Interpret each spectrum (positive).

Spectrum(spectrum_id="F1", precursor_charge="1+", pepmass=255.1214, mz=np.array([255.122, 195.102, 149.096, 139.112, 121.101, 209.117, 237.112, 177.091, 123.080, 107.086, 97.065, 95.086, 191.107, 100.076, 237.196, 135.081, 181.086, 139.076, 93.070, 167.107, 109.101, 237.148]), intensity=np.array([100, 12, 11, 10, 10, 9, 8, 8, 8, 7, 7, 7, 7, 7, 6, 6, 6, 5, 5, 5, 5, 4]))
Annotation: C11H20NaO5+; most likely C11H20O5 as [M+Na]+. No structure assigned. Another ion of the same compound would help confirm this. Estimated probability 0.88. It comes off at 5.7 min.
Assigned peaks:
- 255.122 = C11H20NaO5+ (precursor)
- 195.102 = C11H15O3+ loss of H5NaO2
- 181.086 = C10H13O3+ loss of CH7NaO2
- 177.091 = C11H13O2+ loss of H7NaO3
- 167.107 = C10H15O2+ loss of CH5NaO3
- 149.096 = C10H13O+ loss of CH7NaO4
- 139.112 = C9H15O+ loss of C2H5NaO4
- 139.076 = C8H11O2+ loss of C3H9NaO3
- 135.081 = C9H11O+ loss of C2H9NaO4
- 123.080 = C8H11O+ loss of C3H9NaO4
- 121.101 = C9H13+ loss of C2H7NaO5
- 109.101 = C8H13+ loss of C3H7NaO5
- 107.086 = C8H11+ loss of C3H9NaO5
- 97.065 = C6H9O+ loss of C5H11NaO4
- 95.086 = C7H11+ loss of C4H9NaO5
- 93.070 = C7H9+ loss of C4H11NaO5

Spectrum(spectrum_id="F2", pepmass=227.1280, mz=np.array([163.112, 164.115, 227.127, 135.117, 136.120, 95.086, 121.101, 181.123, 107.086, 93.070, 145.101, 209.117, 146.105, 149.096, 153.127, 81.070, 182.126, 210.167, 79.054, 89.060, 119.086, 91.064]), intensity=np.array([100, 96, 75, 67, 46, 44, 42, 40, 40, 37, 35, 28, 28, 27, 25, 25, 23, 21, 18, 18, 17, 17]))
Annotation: C12H19O4+; most likely C12H18O4 as [M+H]+. No structure assigned. Estimated probability 0.88. It comes off at 5.3 min.
Assigned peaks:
- 227.127 = C12H19O4+ (precursor)
- 209.117 = C12H17O3+ loss of H2O
- 181.123 = C11H17O2+ loss of CH2O2
- 163.112 = C11H15O+ loss of CH2O2 + H2O
- 153.127 = C10H17O+ loss of C2H2O3
- 149.096 = C10H13O+ loss of C2H6O3
- 145.101 = C11H13+ loss of CH6O4
- 135.117 = C10H15+ loss of C2H4O4
- 121.101 = C9H13+ loss of C3H6O4
- 119.086 = C9H11+ loss of C3H8O4
- 107.086 = C8H11+ loss of C4H8O4
- 95.086 = C7H11+ loss of C5H8O4
- 93.070 = C7H9+ loss of C5H10O4
- 89.060 = C4H9O2+ loss of C8H10O2
- 81.070 = C6H9+ loss of C6H10O4
- 79.054 = C6H7+ loss of C6H12O4

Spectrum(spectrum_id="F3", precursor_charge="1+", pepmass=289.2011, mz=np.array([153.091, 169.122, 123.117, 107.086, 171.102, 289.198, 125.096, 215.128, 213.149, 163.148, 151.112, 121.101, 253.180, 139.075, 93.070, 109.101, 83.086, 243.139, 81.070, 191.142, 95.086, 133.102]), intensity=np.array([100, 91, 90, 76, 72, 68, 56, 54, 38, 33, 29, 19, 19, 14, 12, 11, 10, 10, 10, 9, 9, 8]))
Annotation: Losses from the precursor: 2 H2O to 253.180. Formula candidates: C15H29O5+ (score 0.84, explains 95%). If right, neutral C15H28O5, [M+H]+. Assuming C15H29O5+: fragments: 253.180 C15H25O3+, 215.128 C11H19O4+, 213.149 C12H21O3+, 191.142 C13H19O+, 171.102 C9H15O3+, 169.122 C10H17O2+, 163.148 C12H19+, 153.091 C9H13O2+, 151.112 C10H15O+, 139.075 C8H11O2+, 133.102 C10H13+, 125.096 C8H13O+, 123.117 C9H15+, 121.101 C9H13+, 109.101 C8H13+, 107.086 C8H11+, 95.086 C7H11+, 93.070 C7H9+, 83.086 C6H11+, 81.070 C6H9+. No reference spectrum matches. It comes off at 5.4 min.

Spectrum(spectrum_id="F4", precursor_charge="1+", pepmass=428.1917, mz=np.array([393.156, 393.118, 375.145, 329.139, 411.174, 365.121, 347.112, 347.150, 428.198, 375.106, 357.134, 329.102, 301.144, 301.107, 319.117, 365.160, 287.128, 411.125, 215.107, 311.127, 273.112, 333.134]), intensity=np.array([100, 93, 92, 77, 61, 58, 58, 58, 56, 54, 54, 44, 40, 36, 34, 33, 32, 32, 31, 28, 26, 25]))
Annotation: No confident formula. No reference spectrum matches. It comes off at 4.2 min.

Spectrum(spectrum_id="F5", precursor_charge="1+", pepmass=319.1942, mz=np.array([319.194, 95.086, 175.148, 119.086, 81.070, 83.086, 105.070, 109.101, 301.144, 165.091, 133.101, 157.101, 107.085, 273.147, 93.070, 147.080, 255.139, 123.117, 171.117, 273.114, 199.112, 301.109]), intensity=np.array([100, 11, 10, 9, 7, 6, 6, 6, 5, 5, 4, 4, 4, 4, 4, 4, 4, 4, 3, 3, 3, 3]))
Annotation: Formula candidates: C16H31O4S+ (score 0.89, explains 79%). If right, neutral C16H30O4S, [M+H]+. Assuming C16H31O4S+: main product ions: 175.148 C13H19+, 171.117 C13H15+, 165.091 C10H13O2+, 157.101 C12H13+, 147.080 C10H11O+, 133.101 C10H13+, 123.117 C9H15+, 119.086 C9H11+, 109.101 C8H13+, 107.085 C8H11+, 105.070 C8H9+, 95.086 C7H11+, 93.070 C7H9+, 83.086 C6H11+, 81.070 C6H9+. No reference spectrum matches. It comes off at 5.0 min.

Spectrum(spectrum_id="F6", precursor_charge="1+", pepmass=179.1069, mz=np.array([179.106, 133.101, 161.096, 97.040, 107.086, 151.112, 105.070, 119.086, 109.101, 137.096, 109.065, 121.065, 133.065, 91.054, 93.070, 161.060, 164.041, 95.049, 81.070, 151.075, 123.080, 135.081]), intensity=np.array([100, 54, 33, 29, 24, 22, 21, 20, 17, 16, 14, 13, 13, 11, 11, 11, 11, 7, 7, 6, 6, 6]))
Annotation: C11H15O2+; most likely C11H14O2 as [M+H]+. No structure assigned. Estimated probability 0.77. It comes off at 5.0 min.
Assigned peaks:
- 179.106 = C11H15O2+ (precursor)
- 161.096 = C11H13O+ loss of H2O
- 151.112 = C10H15O+ loss of CO
- 151.075 = C9H11O2+ loss of C2H4
- 137.096 = C9H13O+ loss of C2H2O
- 135.081 = C9H11O+ loss of C2H4O
- 133.101 = C10H13+ loss of CH2O2
- 133.065 = C9H9O+ loss of C2H6O
- 123.080 = C8H11O+ loss of C3H4O
- 121.065 = C8H9O+ loss of C3H6O
- 119.086 = C9H11+ loss of C2H4O2
- 109.101 = C8H13+ loss of C3H2O2
- 109.065 = C7H9O+ loss of C4H6O
- 107.086 = C8H11+ loss of C3H4O2
- 105.070 = C8H9+ loss of C3H6O2
- 95.049 = C6H7O+ loss of C5H8O
- 93.070 = C7H9+ loss of C4H6O2
- 91.054 = C7H7+ loss of C4H8O2
- 81.070 = C6H9+ loss of C5H6O2
Candidates, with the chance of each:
- 19% Loliolide, CC1(C)CC(O)CC2(C)OC(=O)C=C12 as [M+H-H2O]+
- 4% 4a,7-dimethyl-6,8a-dihydro-5H-chromen-2-one, CC1=CC2OC(=O)C=CC2(C)CC1 as [M+H]+
- 77% other

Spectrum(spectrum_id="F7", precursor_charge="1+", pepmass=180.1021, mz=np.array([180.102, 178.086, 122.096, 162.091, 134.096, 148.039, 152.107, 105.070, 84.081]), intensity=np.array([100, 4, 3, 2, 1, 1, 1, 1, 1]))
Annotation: C10H14NO2+; most likely C10H13NO2 as [M+H]+. No structure assigned. Estimated probability 0.84. It comes off at 4.1 min.
Assigned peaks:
- 180.102 = C10H14NO2+ (precursor)
- 162.091 = C10H12NO+ loss of H2O
- 152.107 = C9H14NO+ loss of CO
- 134.096 = C9H12N+ loss of CH2O2
- 122.096 = C8H12N+ loss of C2H2O2
- 105.070 = C8H9+ loss of C2H5NO2
- 84.081 = C5H10N+ loss of C5H4O2

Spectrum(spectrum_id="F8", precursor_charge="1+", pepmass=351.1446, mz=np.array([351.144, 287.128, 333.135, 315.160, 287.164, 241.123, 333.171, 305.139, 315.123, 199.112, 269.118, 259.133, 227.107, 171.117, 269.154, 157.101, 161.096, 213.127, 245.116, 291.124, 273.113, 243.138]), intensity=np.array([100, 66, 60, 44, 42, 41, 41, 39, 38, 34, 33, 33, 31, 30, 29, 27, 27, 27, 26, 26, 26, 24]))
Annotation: C18H23O7+; most likely C18H22O7 as [M+H]+. No structure assigned. Estimated probability 0.88. It comes off at 5.1 min.
Assigned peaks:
- 351.144 = C18H23O7+ (precursor)
- 333.135 = C18H21O6+ loss of H2O
- 315.123 = C18H19O5+ loss of 2 H2O
- 305.139 = C17H21O5+ loss of CH2O2
- 287.128 = C17H19O4+ loss of CH2O2 + H2O
- 273.113 = C16H17O4+ loss of C2H6O3
- 269.118 = C17H17O3+ loss of CH6O4
- 259.133 = C16H19O3+ loss of C2H4O4
- 245.116 = C15H17O3+ loss of C3H6O4
- 243.138 = C16H19O2+ loss of C2H4O5
- 241.123 = C16H17O2+ loss of C2H6O5
- 227.107 = C15H15O2+ loss of C3H8O5
- 213.127 = C15H17O+ loss of C3H6O6
- 199.112 = C14H15O+ loss of C4H8O6
- 171.117 = C13H15+ loss of C5H8O7
- 161.096 = C11H13O+ loss of C7H10O6
- 157.101 = C12H13+ loss of C6H10O7

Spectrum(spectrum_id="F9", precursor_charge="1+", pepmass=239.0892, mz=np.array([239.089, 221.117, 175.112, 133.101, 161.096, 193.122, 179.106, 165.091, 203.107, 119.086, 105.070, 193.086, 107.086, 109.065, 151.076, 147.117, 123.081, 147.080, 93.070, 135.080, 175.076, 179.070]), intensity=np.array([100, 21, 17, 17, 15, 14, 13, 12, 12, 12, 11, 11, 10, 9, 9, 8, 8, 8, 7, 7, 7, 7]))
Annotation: C10H16NaO5+; most likely C10H16O5 as [M+Na]+. No structure assigned. Another ion of the same compound would help confirm this. Estimated probability 0.70. It comes off at 4.7 min.
Assigned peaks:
- 239.089 = C10H16NaO5+ (precursor)
- 179.070 = C10H11O3+ loss of H5NaO2
- 165.091 = C10H13O2+ loss of H3NaO3
- 151.076 = C9H11O2+ loss of CH5NaO3
- 147.080 = C10H11O+ loss of H5NaO4
- 135.080 = C9H11O+ loss of CH5NaO4
- 123.081 = C8H11O+ loss of C2H5NaO4
- 119.086 = C9H11+ loss of CH5NaO5
- 109.065 = C7H9O+ loss of C3H7NaO4
- 107.086 = C8H11+ loss of C2H5NaO5
- 105.070 = C8H9+ loss of C2H7NaO5
- 93.070 = C7H9+ loss of C3H7NaO5

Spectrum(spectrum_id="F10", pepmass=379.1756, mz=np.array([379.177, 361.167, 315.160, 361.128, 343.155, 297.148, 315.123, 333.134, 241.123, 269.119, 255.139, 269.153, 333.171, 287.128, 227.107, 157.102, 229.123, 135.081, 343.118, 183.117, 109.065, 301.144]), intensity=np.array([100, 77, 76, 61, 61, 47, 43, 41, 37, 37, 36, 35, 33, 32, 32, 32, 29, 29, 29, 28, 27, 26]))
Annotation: C20H27O7+; most likely C20H26O7 as [M+H]+. No structure assigned. Estimated probability 0.92. It comes off at 5.2 min.
Assigned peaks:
- 379.177 = C20H27O7+ (precursor)
- 343.155 = C20H23O5+ loss of 2 H2O
- 333.171 = C19H25O5+ loss of CH2O2
- 333.134 = C18H21O6+ loss of C2H6O
- 315.160 = C19H23O4+ loss of CH2O2 + H2O
- 315.123 = C18H19O5+ loss of C2H8O2
- 301.144 = C18H21O4+ loss of C2H6O3
- 297.148 = C19H21O3+ loss of CH6O4
- 287.128 = C17H19O4+ loss of C3H8O3
- 255.139 = C17H19O2+ loss of C3H8O5
- 241.123 = C16H17O2+ loss of C4H10O5
- 229.123 = C15H17O2+ loss of C5H10O5
- 227.107 = C15H15O2+ loss of C5H12O5
- 183.117 = C14H15+ loss of C6H12O7
- 157.102 = C12H13+
- 135.081 = C9H11O+
- 109.065 = C7H9O+

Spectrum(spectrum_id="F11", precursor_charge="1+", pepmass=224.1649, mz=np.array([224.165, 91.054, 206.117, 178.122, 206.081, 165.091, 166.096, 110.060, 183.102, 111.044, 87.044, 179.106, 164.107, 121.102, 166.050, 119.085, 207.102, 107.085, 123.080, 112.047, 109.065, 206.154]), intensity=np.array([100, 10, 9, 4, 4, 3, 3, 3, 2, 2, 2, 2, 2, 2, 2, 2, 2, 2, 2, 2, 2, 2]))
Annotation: C13H22NO2+; most likely C13H21NO2 as [M+H]+. No structure assigned. Estimated probability 0.73. It comes off at 4.2 min.
Assigned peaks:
- 224.165 = C13H22NO2+ (precursor)
- 206.154 = C13H20NO+ loss of H2O
- 179.106 = C11H15O2+ loss of C2H7N
- 178.122 = C11H16NO+ loss of C2H6O
- 165.091 = C10H13O2+ loss of C3H9N
- 164.107 = C10H14NO+ loss of C3H8O
- 123.080 = C8H11O+ loss of C5H11NO
- 121.102 = C9H13+ loss of C4H9NO2
- 119.085 = C9H11+ loss of C4H11NO2
- 111.044 = C6H7O2+ loss of C7H15N
- 110.060 = C6H8NO+ loss of C7H14O
- 109.065 = C7H9O+ loss of C6H13NO
- 107.085 = C8H11+ loss of C5H11NO2
- 91.054 = C7H7+ loss of C6H15NO2
- 87.044 = C4H7O2+ loss of C9H15N
Candidates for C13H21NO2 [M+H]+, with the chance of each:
- 23% Toliprolol, Cc1cccc(OCC(O)CNC(C)C)c1
- 77% other

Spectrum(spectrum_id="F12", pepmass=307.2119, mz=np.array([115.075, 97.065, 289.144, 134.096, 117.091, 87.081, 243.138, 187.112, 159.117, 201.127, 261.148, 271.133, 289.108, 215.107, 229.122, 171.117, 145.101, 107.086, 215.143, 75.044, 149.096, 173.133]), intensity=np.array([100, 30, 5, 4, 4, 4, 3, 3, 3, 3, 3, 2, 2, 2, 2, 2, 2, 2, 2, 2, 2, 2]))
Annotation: C15H31O6+; most likely C15H30O6 as [M+H]+. No structure assigned. Estimated probability 0.83. It comes off at 5.6 min.
Assigned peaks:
- 115.075 = C6H11O2+ loss of C9H20O4
- 97.065 = C6H9O+

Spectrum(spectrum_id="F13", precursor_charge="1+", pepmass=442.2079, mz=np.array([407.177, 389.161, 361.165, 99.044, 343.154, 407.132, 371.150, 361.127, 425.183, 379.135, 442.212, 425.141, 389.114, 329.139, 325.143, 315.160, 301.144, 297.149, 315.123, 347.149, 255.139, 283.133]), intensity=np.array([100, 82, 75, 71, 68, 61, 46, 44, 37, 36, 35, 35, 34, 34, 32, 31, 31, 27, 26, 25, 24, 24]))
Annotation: Ion formula C21H32NO9+; adduct and structure open. Estimated probability 1.00. It comes off at 5.2 min.
Assigned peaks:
- 442.212 = C21H32NO9+ (precursor)
- 389.161 = C21H25O7+ loss of 2 H2O + NH3
- 371.150 = C21H23O6+ loss of H9NO3
- 361.165 = C20H25O6+ loss of CH7NO3
- 361.127 = C19H21O7+ loss of C2H11NO2
- 347.149 = C19H23O6+ loss of C2H9NO3
- 343.154 = C20H23O5+ loss of CH9NO4
- 329.139 = C19H21O5+ loss of C2H11NO4
- 325.143 = C20H21O4+ loss of CH11NO5
- 315.160 = C19H23O4+ loss of C2H9NO5
- 315.123 = C18H19O5+ loss of C3H13NO4
- 301.144 = C18H21O4+ loss of C3H11NO5
- 297.149 = C19H21O3+ loss of C2H11NO6
- 283.133 = C18H19O3+ loss of C3H13NO6
- 99.044 = C5H7O2+

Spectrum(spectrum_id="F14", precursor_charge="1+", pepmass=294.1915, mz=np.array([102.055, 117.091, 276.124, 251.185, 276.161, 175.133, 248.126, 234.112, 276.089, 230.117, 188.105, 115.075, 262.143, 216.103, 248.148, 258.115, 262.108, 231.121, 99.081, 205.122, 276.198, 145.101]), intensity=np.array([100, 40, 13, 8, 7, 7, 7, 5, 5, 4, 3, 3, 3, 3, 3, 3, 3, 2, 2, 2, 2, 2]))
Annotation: Formula candidates: C13H28NO6+ (score 0.53, explains 58%). Assuming C13H28NO6+: fragments: 251.185 C12H27O5+, 175.133 C9H19O3+, 117.091 C6H13O2+. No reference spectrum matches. It comes off at 4.9 min.

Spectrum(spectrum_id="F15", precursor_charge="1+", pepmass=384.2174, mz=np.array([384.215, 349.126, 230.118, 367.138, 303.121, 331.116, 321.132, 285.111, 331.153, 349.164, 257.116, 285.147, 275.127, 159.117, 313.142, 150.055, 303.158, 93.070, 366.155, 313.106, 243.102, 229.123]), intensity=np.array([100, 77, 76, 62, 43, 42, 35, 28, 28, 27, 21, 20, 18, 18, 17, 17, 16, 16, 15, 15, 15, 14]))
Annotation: Best ion formula, uncertain: C23H30NO4+. It comes off at 4.4 min.

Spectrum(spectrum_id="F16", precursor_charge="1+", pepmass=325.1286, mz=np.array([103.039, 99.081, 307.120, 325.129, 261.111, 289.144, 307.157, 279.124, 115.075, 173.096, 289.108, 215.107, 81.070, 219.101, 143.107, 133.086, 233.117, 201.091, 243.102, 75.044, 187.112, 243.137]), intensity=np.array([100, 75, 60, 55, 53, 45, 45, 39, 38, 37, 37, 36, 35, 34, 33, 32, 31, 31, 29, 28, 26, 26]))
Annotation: Losses from the precursor: 2 H2O to 289.108, CH2O2 to 279.124, CH2O2 + H2O to 261.111. By mass alone: 143.107 C8H15O2+, 133.086 C6H13O3+, 115.075 C6H11O2+, 103.039 C4H7O3+, 99.081 C6H11O+, 81.070 C6H9+, 75.044 C3H7O2+. Possible markers: 133.086 (polyethylene glycol unit). No confident formula. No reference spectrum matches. It comes off at 4.3 min.

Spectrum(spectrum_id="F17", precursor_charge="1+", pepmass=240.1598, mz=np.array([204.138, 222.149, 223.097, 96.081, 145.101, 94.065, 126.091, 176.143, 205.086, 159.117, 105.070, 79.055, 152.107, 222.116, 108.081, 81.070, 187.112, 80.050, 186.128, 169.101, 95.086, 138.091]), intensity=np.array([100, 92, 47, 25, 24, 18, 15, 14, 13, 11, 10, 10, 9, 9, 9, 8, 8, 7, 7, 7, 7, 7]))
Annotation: C13H22NO3+; most likely C13H21NO3 as [M+H]+. No structure assigned. Estimated probability 0.71. It comes off at 4.3 min.
Assigned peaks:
- 222.149 = C13H20NO2+ loss of H2O
- 204.138 = C13H18NO+ loss of 2 H2O
- 187.112 = C13H15O+ loss of 2 H2O + NH3
- 186.128 = C13H16N+ loss of 3 H2O
- 176.143 = C12H18N+ loss of CH2O2 + H2O
- 169.101 = C13H13+ loss of H9NO3
- 159.117 = C12H15+ loss of CH7NO3
- 152.107 = C9H14NO+ loss of C4H8O2
- 145.101 = C11H13+ loss of C2H9NO3
- 138.091 = C8H12NO+ loss of C5H10O2
- 126.091 = C7H12NO+ loss of C6H10O2
- 108.081 = C7H10N+ loss of C6H12O3
- 105.070 = C8H9+ loss of C5H13NO3
- 96.081 = C6H10N+ loss of C7H12O3
- 95.086 = C7H11+ loss of C6H11NO3
- 94.065 = C6H8N+ loss of C7H14O3
- 81.070 = C6H9+ loss of C7H13NO3
- 80.050 = C5H6N+ loss of C8H16O3
- 79.055 = C6H7+ loss of C7H15NO3

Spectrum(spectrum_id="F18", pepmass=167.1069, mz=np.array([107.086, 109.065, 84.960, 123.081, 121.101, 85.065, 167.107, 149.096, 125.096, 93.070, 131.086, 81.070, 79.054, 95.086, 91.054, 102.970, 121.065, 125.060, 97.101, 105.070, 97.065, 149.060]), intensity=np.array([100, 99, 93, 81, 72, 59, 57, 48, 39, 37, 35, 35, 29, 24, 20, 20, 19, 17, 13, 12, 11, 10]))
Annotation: C10H15O2+; most likely C10H14O2 as [M+H]+. No structure assigned. Estimated probability 0.84. It comes off at 4.2 min.
Assigned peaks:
- 167.107 = C10H15O2+ (precursor)
- 149.096 = C10H13O+ loss of H2O
- 131.086 = C10H11+ loss of 2 H2O
- 125.096 = C8H13O+ loss of C2H2O
- 125.060 = C7H9O2+ loss of C3H6
- 123.081 = C8H11O+ loss of C2H4O
- 121.101 = C9H13+ loss of CH2O2
- 121.065 = C8H9O+ loss of C2H6O
- 109.065 = C7H9O+ loss of C3H6O
- 107.086 = C8H11+ loss of C2H4O2
- 105.070 = C8H9+ loss of C2H6O2
- 97.101 = C7H13+ loss of C3H2O2
- 97.065 = C6H9O+ loss of C4H6O
- 95.086 = C7H11+ loss of C3H4O2
- 93.070 = C7H9+ loss of C3H6O2
- 91.054 = C7H7+ loss of C3H8O2
- 85.065 = C5H9O+ loss of C5H6O
- 81.070 = C6H9+ loss of C4H6O2
- 79.054 = C6H7+ loss of C4H8O2

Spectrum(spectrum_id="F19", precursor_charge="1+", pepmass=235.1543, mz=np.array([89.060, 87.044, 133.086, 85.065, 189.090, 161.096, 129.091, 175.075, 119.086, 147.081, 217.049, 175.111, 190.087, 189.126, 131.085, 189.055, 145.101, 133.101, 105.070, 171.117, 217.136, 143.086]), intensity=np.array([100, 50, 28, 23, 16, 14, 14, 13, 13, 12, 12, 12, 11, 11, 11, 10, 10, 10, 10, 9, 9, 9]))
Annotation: By mass alone: 133.086 C6H13O3+, 129.091 C7H13O2+, 89.060 C4H9O2+, 87.044 C4H7O2+, 85.065 C5H9O+. Possible markers: 133.086 (polyethylene glycol unit), 89.060 (polyethylene glycol unit). Formula candidates: C11H23O5+ (score 0.41, explains 66%). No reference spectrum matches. It comes off at 4.2 min.

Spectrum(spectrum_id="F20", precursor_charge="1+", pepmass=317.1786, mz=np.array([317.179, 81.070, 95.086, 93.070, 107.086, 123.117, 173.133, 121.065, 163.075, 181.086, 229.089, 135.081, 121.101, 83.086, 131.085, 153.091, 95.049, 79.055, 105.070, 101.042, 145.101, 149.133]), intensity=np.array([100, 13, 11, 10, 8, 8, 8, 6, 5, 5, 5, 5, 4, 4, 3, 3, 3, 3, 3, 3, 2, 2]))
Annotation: Formula candidates: C16H29O4S+ (score 0.53, explains 100%). If right, neutral C16H28O4S, [M+H]+. Assuming C16H29O4S+: peaks explained: 229.089 C11H17O3S+, 181.086 C10H13O3+, 173.133 C13H17+, 163.075 C10H11O2+, 153.091 C9H13O2+, 149.133 C11H17+, 145.101 C11H13+, 135.081 C9H11O+, 131.085 C10H11+, 123.117 C9H15+, 121.101 C9H13+, 121.065 C8H9O+, 107.086 C8H11+, 105.070 C8H9+, 101.042 C5H9S+, 95.086 C7H11+, 95.049 C6H7O+, 93.070 C7H9+, 83.086 C6H11+, 81.070 C6H9+, 79.055 C6H7+. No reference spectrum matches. It comes off at 4.5 min.

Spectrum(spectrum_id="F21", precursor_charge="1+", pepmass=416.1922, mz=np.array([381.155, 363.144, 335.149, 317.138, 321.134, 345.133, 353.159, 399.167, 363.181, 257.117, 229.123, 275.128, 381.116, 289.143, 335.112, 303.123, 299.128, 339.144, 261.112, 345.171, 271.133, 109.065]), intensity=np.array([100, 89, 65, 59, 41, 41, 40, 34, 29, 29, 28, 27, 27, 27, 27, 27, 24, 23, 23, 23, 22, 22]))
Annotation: C19H30NO9+; most likely C19H26O9 as [M+NH4]+. No structure assigned. Estimated probability 0.90. It comes off at 5.1 min.
Assigned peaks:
- 381.155 = C19H25O8+ loss of H2O + NH3
- 363.144 = C19H23O7+ loss of 2 H2O + NH3
- 353.159 = C18H25O7+ loss of CH5NO2
- 345.133 = C19H21O6+ loss of H9NO3
- 339.144 = C17H23O7+ loss of C2H7NO2
- 335.149 = C18H23O6+ loss of CH7NO3
- 335.112 = C17H19O7+ loss of C2H11NO2
- 321.134 = C17H21O6+ loss of C2H9NO3
- 317.138 = C18H21O5+ loss of CH9NO4
- 303.123 = C17H19O5+ loss of C2H11NO4
- 299.128 = C18H19O4+ loss of CH11NO5
- 289.143 = C17H21O4+ loss of C2H9NO5
- 275.128 = C16H19O4+ loss of C3H11NO5
- 271.133 = C17H19O3+ loss of C2H11NO6
- 257.117 = C16H17O3+ loss of C3H13NO6
- 109.065 = C7H9O+

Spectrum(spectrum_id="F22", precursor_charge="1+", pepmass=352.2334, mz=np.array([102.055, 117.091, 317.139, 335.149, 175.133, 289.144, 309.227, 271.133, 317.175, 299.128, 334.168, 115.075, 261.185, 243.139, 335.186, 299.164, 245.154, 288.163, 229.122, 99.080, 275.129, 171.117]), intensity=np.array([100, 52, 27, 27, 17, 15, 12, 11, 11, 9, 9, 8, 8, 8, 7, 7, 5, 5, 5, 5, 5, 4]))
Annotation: C16H34NO7+; most likely C16H33NO7 as [M+H]+. No structure assigned. Likely class: Carboxylic acids and derivatives. This scan alone may not settle the call. Estimated probability 0.87. It comes off at 5.8 min.
Assigned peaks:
- 309.227 = C15H33O6+ loss of HNCO
- 175.133 = C9H19O3+ loss of C7H15NO4
- 171.117 = C13H15+ loss of C3H19NO7
- 117.091 = C6H13O2+
- 115.075 = C6H11O2+
- 102.055 = C4H8NO2+
- 99.080 = C6H11O+

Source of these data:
Source given for the study: environmental samples
Instrument: Q Exactive
Preparation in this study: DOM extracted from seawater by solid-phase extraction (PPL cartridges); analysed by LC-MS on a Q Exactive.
Extract: solid-phase extraction (PPL)
Material: coral reef seawater dissolved organic matter
Method: Q Exactive LC-MS
Setting: coral reef
Study: DOM - Curacao Coral Reef
Repository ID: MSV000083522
